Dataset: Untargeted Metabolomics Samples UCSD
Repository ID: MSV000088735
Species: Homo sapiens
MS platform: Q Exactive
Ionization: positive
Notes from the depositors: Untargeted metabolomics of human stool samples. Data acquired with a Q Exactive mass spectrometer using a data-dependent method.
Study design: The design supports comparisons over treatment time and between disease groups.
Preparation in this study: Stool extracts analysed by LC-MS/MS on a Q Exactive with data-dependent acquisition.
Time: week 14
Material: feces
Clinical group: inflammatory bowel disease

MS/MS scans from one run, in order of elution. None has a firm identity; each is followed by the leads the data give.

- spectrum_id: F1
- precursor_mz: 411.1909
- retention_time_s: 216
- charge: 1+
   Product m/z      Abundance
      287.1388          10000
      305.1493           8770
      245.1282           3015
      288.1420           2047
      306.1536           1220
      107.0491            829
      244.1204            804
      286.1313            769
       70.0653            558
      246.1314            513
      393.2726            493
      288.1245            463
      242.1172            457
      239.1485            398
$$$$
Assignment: By mass alone: 107.0491 C7H7O+, 70.0653 C4H8N+.

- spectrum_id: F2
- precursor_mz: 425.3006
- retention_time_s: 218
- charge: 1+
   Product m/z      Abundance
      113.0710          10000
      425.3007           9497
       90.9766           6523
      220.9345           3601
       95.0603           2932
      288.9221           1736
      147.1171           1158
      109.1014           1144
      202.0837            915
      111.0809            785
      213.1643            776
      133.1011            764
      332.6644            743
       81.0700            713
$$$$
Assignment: By mass alone: 147.1171 C11H15+, 113.0710 C5H9N2O+, 111.0809 C7H11O+, 109.1014 C8H13+, 95.0603 C5H7N2+.

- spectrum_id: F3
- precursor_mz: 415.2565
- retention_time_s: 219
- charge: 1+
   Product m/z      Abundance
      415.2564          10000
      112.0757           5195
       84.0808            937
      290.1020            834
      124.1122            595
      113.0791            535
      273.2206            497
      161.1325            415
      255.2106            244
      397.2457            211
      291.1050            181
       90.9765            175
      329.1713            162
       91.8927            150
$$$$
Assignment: C22H36N2NaO4+; most likely C22H36N2O4 as [M+Na]+. No structure assigned. Another ion of the same compound would help confirm this.

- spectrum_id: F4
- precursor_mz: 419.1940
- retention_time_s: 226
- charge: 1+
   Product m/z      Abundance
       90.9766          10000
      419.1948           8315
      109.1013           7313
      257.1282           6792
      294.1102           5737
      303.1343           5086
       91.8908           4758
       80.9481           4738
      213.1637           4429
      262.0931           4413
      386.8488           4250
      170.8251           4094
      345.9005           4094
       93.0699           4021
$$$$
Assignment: The ion is C23H28N2NaO4+. Another ion of the same compound would help confirm this.

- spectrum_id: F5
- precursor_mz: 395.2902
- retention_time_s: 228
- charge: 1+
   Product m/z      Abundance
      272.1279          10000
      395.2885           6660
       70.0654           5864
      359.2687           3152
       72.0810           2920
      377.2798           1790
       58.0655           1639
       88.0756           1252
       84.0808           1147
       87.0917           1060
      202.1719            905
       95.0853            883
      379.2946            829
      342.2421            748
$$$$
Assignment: Precursor loses H2O to 377.2798, 2 H2O to 359.2687. C22H39N2O4+; most likely C22H38N2O4 as [M+H]+. No structure assigned. This scan alone may not settle the call.

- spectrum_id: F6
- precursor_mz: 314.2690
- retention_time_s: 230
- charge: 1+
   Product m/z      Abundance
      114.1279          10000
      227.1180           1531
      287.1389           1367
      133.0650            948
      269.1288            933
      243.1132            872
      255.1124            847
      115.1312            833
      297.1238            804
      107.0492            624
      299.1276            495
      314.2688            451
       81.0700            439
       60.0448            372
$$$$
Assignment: The ion is C18H36NO3+. This scan alone may not settle the call.

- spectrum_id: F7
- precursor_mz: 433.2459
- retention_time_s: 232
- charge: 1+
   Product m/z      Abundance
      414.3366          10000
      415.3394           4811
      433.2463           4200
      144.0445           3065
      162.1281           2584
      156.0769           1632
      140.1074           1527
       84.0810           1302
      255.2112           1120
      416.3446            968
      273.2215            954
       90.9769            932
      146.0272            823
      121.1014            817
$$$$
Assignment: By mass alone: 162.1281 C11H16N+, 156.0769 C6H10N3O2+, 140.1074 C8H14NO+, 121.1014 C9H13+, 84.0810 C5H10N+.

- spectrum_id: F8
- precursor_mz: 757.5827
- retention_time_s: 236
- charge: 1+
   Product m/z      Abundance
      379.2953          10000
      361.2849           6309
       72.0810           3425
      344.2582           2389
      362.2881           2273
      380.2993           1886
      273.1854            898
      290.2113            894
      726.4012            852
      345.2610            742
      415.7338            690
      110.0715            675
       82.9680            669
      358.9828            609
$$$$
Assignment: Tentative composition C44H77N4O6+.
